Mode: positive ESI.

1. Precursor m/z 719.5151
'593.378' '69', '579.358' '35', '467.234' '152' "C28H36O4P+", '453.219' '314' "C27H34O4P+", '327.078' '999' "C18H16O4P+",
'85.101' '92' "C6H13+", '71.085' '98' "C5H11+", '57.070' '34'
ID: Likely formula C46H71O4P ([M+H]+, ion C46H72O4P+). Elutes at 24.6 min.

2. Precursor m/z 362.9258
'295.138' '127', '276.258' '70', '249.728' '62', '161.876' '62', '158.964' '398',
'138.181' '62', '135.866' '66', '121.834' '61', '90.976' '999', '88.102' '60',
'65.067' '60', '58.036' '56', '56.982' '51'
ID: Likely inorganic or metal-containing ion. Elutes at 24.8 min.

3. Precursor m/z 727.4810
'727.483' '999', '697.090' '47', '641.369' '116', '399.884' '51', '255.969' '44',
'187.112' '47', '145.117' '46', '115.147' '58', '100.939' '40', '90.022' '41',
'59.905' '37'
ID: Best ion formula, uncertain: C45H69NaO4P+. This ion alone may not settle the call. Elutes at 24.1 min.

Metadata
Source given for the study: environmental samples
Mass spectrometer: Q Exactive
Study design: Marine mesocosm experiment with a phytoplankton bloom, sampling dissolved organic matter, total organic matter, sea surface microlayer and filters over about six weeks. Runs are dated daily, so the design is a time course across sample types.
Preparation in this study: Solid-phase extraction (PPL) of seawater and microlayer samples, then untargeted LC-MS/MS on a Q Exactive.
Sample metadata: material: sea surface microlayer; setting: seaspray mesocosm; extract: solid-phase extraction (PPL)
Project: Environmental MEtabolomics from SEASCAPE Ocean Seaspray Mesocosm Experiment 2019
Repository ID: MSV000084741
